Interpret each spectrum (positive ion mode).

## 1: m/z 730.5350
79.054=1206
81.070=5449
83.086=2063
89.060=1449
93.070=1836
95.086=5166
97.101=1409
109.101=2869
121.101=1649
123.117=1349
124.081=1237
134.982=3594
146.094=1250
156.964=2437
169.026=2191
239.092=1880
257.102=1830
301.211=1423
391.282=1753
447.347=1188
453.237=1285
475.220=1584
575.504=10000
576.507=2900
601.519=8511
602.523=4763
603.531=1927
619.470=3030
Ion C40H77NO8P+, likely [M+H]+ of C40H76NO8P; structure open. Likely class: Glycerophospholipids. This scan alone may not settle the call. Confidence 0.84. RT 393 s.
Annotated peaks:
- m/z 619.470 C34H68O7P+
- m/z 601.519 C39H69O4+
- m/z 575.504 C37H67O4+
- m/z 447.347 C28H47O4+
- m/z 239.092 C12H15O5+
- m/z 169.026 C4H10O5P+
- m/z 123.117 C9H15+
- m/z 121.101 C9H13+
- m/z 109.101 C8H13+
- m/z 97.101 C7H13+
- m/z 95.086 C7H11+
- m/z 93.070 C7H9+
- m/z 83.086 C6H11+
- m/z 81.070 C6H9+
- m/z 79.054 C6H7+

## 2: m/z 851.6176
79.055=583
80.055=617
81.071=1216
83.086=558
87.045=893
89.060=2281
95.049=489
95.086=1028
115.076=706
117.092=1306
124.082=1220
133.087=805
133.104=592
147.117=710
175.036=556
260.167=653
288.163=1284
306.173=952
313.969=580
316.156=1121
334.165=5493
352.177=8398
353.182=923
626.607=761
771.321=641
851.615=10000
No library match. Formula: undetermined. Small ions: 147.117 C11H15+, 117.092 C6H13O2+, 115.076 C6H11O2+, 95.086 C7H11+, 89.060 C4H9O2+, 87.045 C4H7O2+, 83.086 C6H11+, 81.071 C6H9+. RT 398 s.

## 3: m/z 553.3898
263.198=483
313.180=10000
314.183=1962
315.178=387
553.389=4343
Ion C30H58NaO5S+, likely [M+Na]+ of C30H58O5S; structure open. Confidence 0.71. RT 396 s.
Annotated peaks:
- m/z 553.389 C30H58NaO5S+ precursor
- m/z 313.180 C15H30NaO3S+
- m/z 263.198 C15H28NaO2+
Candidates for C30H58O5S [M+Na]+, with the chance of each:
- Didodecyl 3,3'-sulphinylbispropionate, CCCCCCCCCCCCOC(=O)CC[S+]([O-])CCC(=O)OCCCCCCCCCCCC, p=37%
- other, p=63%

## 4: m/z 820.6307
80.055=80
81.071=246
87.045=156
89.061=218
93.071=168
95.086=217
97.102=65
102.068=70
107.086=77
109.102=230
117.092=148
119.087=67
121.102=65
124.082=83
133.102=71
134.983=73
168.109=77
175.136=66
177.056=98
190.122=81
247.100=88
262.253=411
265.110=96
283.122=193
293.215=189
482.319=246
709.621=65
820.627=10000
Best ion formula, uncertain: C46H87NNaO9+. Confidence 0.51. RT 389 s.
Annotated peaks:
- m/z 820.627 C46H87NNaO9+ precursor
- m/z 265.110 C17H15NO2+•
- m/z 262.253 C18H32N+
- m/z 247.100 C17H13NO+•
- m/z 190.122 C12H16NO+
- m/z 175.136 C12H17N+•
- m/z 117.092 C6H13O2+
- m/z 107.086 C8H11+
- m/z 97.102 C7H13+
- m/z 95.086 C7H11+
- m/z 93.071 C7H9+
- m/z 87.045 C4H7O2+
- m/z 81.071 C6H9+

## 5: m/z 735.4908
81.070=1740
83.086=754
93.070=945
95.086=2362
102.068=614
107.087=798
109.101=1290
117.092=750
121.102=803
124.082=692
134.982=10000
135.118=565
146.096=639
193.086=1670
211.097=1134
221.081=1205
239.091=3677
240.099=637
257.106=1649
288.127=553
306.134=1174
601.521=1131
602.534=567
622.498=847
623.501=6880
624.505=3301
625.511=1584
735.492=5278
Best ion formula, uncertain: C40H73NaO8P+. Another ion of the same compound would help confirm this. Confidence 0.70. RT 394 s.
Annotated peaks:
- m/z 735.492 C40H73NaO8P+ precursor
- m/z 601.521 C39H69O4+
- m/z 239.091 C12H15O5+
- m/z 221.081 C12H13O4+
- m/z 211.097 C11H15O4+
- m/z 193.086 C11H13O3+
- m/z 134.982 CH5NaO4P+
- m/z 109.101 C8H13+
- m/z 95.086 C7H11+
- m/z 93.070 C7H9+
- m/z 83.086 C6H11+
- m/z 81.070 C6H9+

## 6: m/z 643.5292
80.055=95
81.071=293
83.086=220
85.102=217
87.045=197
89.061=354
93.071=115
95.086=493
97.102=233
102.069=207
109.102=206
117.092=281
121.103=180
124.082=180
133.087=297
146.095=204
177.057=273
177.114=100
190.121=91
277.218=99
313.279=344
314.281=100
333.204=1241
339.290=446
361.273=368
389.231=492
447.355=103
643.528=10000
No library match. Formula: undetermined. Small ions: 95.086 C7H11+, 93.071 C7H9+, 87.045 C4H7O2+. RT 389 s.

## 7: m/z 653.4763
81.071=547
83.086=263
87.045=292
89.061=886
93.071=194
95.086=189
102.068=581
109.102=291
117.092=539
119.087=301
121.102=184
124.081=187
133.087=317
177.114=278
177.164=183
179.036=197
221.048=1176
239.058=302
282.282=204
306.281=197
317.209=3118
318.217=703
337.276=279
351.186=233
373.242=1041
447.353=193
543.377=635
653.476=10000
Best ion formula, uncertain: C39H66NaO6+. RT 390 s.
Annotated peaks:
- m/z 653.476 C39H66NaO6+ precursor
- m/z 317.209 C18H30NaO3+
- m/z 177.164 C13H21+
- m/z 121.102 C9H13+
- m/z 117.092 C6H13O2+
- m/z 109.102 C8H13+
- m/z 95.086 C7H11+
- m/z 87.045 C4H7O2+
- m/z 83.086 C6H11+
- m/z 81.071 C6H9+

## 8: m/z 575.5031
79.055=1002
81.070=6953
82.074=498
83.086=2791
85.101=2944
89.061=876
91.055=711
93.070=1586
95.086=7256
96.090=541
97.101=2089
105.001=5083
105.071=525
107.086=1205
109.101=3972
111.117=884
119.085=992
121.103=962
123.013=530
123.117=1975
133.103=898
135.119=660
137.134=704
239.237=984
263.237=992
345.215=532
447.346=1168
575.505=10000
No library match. Formula: undetermined. Small ions: 123.117 C9H15+, 119.085 C9H11+, 111.117 C8H15+, 109.101 C8H13+, 107.086 C8H11+, 97.101 C7H13+, 95.086 C7H11+, 93.070 C7H9+, 85.101 C6H13+, 83.086 C6H11+, 81.070 C6H9+, 79.055 C6H7+. RT 393 s.

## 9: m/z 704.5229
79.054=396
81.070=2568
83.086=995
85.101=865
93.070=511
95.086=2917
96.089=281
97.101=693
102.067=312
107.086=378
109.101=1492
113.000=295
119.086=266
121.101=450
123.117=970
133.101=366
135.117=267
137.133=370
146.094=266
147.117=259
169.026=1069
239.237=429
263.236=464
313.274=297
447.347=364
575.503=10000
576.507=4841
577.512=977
Ion C38H75NO8P+, likely [M+NH4]+ of C38H71O8P; structure open. Likely class: Glycerophospholipids. Confidence 0.97. RT 388 s.
Annotated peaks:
- m/z 575.503 C37H67O4+
- m/z 263.236 C18H31O+
- m/z 239.237 C16H31O+
- m/z 169.026 C4H10O5P+
- m/z 123.117 C9H15+
- m/z 121.101 C9H13+
- m/z 109.101 C8H13+
- m/z 97.101 C7H13+
- m/z 95.086 C7H11+
- m/z 93.070 C7H9+
- m/z 85.101 C6H13+
- m/z 83.086 C6H11+
- m/z 81.070 C6H9+
Candidates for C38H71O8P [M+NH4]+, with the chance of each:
- CCCCCC=CCC=CCCCCCCCC(=O)OC(COC(=O)CCCCCCCCCCCCCCC)COP(=O)(O)OC, p=30%
- CCCCCC=CCC=CCCCCCCCC(=O)OCC(COP(=O)(O)OC)OC(=O)CCCCCCCCCCCCCCC (in silico), p=4%
- other, p=66%

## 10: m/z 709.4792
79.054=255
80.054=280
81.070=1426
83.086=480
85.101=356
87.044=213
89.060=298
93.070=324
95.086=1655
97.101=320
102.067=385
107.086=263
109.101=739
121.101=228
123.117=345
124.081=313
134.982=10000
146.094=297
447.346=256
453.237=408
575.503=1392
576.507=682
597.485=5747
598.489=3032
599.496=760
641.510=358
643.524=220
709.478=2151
Tentatively CCCCCC=CCC=CCCCCCCCCCC(=O)OC(COC(=O)CCCCCCCCCCCCC)COP(=O)(O)OC or a related isomer (C38H71O8P, [M+Na]+). Likely class: Glycerophospholipids. Confidence 0.52. RT 399 s.
Annotated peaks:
- m/z 709.478 C38H71NaO8P+ precursor
- m/z 453.237 C22H39NaO6P+
- m/z 134.982 CH5NaO4P+
- m/z 109.101 C8H13+
- m/z 95.086 C7H11+
- m/z 83.086 C6H11+
- m/z 81.070 C6H9+
Candidates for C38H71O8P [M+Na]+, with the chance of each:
- CCCCCC=CCC=CCCCCCCCC(=O)OC(COC(=O)CCCCCCCCCCCCCCC)COP(=O)(O)OC, p=21%
- CCCC=CCC=CCCCCCCCC(=O)OC(COC(=O)CCCCCCCCCCCCCCCCC)COP(=O)(O)OC, p=4%
- CCCCCC=CCC=CCCCCCCCCCC(=O)OC(COC(=O)CCCCCCCCCCCCC)COP(=O)(O)OC, p=3%
- CCCCCCC=CCC=CCCCCCCCC(=O)OC(COC(=O)CCCCCCCCCCCCCC)COP(=O)(O)OC, p=3%
- other, p=69%

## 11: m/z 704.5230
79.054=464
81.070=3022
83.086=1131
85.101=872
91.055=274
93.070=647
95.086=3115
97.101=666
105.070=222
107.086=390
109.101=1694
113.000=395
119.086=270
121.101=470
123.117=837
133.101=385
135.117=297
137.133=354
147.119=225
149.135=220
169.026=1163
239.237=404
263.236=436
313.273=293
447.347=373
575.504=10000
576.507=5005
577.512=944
Ion C38H75NO8P+, likely [M+NH4]+ of C38H71O8P; structure open. Likely class: Glycerophospholipids. Confidence 0.97. RT 394 s.
Annotated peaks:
- m/z 575.504 C37H67O4+
- m/z 263.236 C18H31O+
- m/z 239.237 C16H31O+
- m/z 169.026 C4H10O5P+
- m/z 123.117 C9H15+
- m/z 121.101 C9H13+
- m/z 109.101 C8H13+
- m/z 97.101 C7H13+
- m/z 95.086 C7H11+
- m/z 93.070 C7H9+
- m/z 85.101 C6H13+
- m/z 83.086 C6H11+
- m/z 81.070 C6H9+
- m/z 79.054 C6H7+
Candidates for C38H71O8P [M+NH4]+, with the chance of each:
- CCCCCC=CCC=CCCCCCCCC(=O)OC(COC(=O)CCCCCCCCCCCCCCC)COP(=O)(O)OC, p=30%
- CCCCCC=CCC=CCCCCCCCC(=O)OCC(COP(=O)(O)OC)OC(=O)CCCCCCCCCCCCCCC (in silico), p=4%
- other, p=66%

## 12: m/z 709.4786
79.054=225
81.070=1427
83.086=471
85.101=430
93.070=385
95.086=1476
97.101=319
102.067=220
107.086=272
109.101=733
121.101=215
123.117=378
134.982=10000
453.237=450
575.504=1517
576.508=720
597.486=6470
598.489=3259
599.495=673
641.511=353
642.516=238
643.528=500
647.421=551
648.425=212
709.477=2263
Tentatively CCCCCC=CCC=CCCCCCCCCCC(=O)OC(COC(=O)CCCCCCCCCCCCC)COP(=O)(O)OC or a related isomer (C38H71O8P, [M+Na]+). Likely class: Glycerophospholipids. Confidence 0.52. RT 393 s.
Annotated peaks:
- m/z 709.477 C38H71NaO8P+ precursor
- m/z 453.237 C22H39NaO6P+
- m/z 134.982 CH5NaO4P+
- m/z 109.101 C8H13+
- m/z 95.086 C7H11+
- m/z 85.101 C6H13+
- m/z 83.086 C6H11+
- m/z 81.070 C6H9+
Candidates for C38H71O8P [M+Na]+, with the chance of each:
- CCCCCC=CCC=CCCCCCCCC(=O)OC(COC(=O)CCCCCCCCCCCCCCC)COP(=O)(O)OC, p=21%
- CCCC=CCC=CCCCCCCCC(=O)OC(COC(=O)CCCCCCCCCCCCCCCCC)COP(=O)(O)OC, p=4%
- CCCCCC=CCC=CCCCCCCCCCC(=O)OC(COC(=O)CCCCCCCCCCCCC)COP(=O)(O)OC, p=3%
- CCCCCCC=CCC=CCCCCCCCC(=O)OC(COC(=O)CCCCCCCCCCCCCC)COP(=O)(O)OC, p=3%
- other, p=69%

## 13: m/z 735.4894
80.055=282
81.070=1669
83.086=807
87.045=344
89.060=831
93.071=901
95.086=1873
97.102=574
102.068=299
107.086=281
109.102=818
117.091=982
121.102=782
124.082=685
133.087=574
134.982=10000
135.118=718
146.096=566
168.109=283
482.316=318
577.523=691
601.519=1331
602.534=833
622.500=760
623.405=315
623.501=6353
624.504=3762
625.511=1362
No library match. Formula: undetermined. Small ions: 117.091 C6H13O2+, 95.086 C7H11+, 89.060 C4H9O2+, 81.070 C6H9+. RT 389 s.

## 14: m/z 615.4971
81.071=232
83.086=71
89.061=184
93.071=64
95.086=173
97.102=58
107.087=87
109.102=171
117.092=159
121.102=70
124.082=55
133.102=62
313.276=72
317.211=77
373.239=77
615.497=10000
Ion C37H68NaO5+, likely [M+Na]+ of C37H68O5; structure open. This scan alone may not settle the call. Confidence 0.75. RT 393 s.
Annotated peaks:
- m/z 615.497 C37H68NaO5+ precursor
- m/z 317.211 C20H29O3+
- m/z 121.102 C9H13+
- m/z 97.102 C7H13+
- m/z 95.086 C7H11+
- m/z 93.071 C7H9+
- m/z 83.086 C6H11+
- m/z 81.071 C6H9+
Candidates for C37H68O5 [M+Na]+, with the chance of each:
- reticulation-1, CCCCCCCCCCCCC(O)C1CCC(C(O)CCCCCCCCCCCCCCC2=CC(C)OC2=O)O1, p=26%
- CCCCCCCCCCC(O)C1CCC(C(O)CCCCCCCCCCCCCCCCC2=CC(C)OC2=O)O1, p=9%
- uvariamicin-I, CCCCCCCCCCCCCCC(O)C1CCC(C(O)CCCCCCCCCCCCC2=CC(C)OC2=O)O1, p=6%
- Reticulatain 2, CCCCCCCCCCC(O)C1CCC(COCCCCCCCCCCCCCCCCC2=CC(C)OC2=O)O1, p=6%
- Uvariamicin IV, CCCCCCCCCCCCCCCCC(O)C1CCC(C(O)CCCCCCCCCCC2=CC(C)OC2=O)O1, p=5%
- other, p=48%

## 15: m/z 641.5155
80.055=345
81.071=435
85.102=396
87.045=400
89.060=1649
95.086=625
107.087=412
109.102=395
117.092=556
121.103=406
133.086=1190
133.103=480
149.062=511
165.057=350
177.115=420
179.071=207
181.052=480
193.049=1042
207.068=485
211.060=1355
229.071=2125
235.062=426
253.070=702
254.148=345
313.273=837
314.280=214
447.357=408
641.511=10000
Best ion formula, uncertain: C39H70NaO5+. This scan alone may not settle the call. Confidence 0.71. RT 395 s.
Annotated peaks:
- m/z 641.511 C39H70NaO5+ precursor
- m/z 313.273 C19H37O3+
- m/z 211.060 C10H11O5+
- m/z 193.049 C10H9O4+
- m/z 109.102 C8H13+
- m/z 107.087 C8H11+
- m/z 95.086 C7H11+
- m/z 87.045 C4H7O2+
- m/z 85.102 C6H13+
- m/z 81.071 C6H9+

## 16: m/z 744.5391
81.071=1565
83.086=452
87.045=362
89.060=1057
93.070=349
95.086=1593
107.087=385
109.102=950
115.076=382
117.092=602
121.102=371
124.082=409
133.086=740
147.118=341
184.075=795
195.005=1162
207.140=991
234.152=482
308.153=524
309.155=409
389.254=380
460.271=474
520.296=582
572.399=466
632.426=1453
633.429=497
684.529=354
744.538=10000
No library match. Formula: undetermined. Small ions: 133.086 C6H13O3+, 121.102 C9H13+, 117.092 C6H13O2+, 93.070 C7H9+, 89.060 C4H9O2+, 87.045 C4H7O2+, 83.086 C6H11+. RT 396 s.

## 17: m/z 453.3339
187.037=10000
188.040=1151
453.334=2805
Best ion formula, uncertain: C28H46NaO3+. Confidence 0.58. RT 396 s.
Annotated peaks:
- m/z 453.334 C28H46NaO3+ precursor
- m/z 187.037 C9H8NaO3+
Candidates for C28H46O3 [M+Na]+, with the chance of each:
- Cc1c(O)cc2c(c1C=O)OC(C)(CCCC(C)CCCC(C)CCCC(C)C)CC2, p=11%
- Cc1cc(O)c(C=O)c2c1OC(C)(CCCC(C)CCCC(C)CCCC(C)C)CC2, p=10%
- CC(=O)c1c(O)ccc2c1OC(C)(CCCC(C)CCCC(C)CCCC(C)C)CC2, p=6%
- CC(=O)c1cc2c(cc1O)OC(C)(CCCC(C)CCCC(C)CCCC(C)C)CC2, p=4%
- other, p=69%

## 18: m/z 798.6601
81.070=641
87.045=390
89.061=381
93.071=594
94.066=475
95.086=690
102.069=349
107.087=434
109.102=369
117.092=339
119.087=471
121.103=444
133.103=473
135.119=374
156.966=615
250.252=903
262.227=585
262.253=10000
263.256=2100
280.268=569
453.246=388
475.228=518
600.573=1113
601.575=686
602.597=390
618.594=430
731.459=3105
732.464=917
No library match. Formula: undetermined. Small ions: 95.086 C7H11+, 81.070 C6H9+. RT 396 s.

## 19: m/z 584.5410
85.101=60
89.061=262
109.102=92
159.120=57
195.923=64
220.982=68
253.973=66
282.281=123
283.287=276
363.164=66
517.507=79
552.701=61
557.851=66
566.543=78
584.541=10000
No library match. Formula: undetermined. Small ions: 109.102 C8H13+, 85.101 C6H13+. RT 399 s.

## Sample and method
Organism: Zea mays with Bacillus subtilis
Acquired on: Q-Exactive
Preparation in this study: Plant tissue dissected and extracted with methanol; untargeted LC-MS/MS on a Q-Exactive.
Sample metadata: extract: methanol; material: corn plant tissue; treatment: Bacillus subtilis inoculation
Data set: Corn-Bacillus Interaction V
Repository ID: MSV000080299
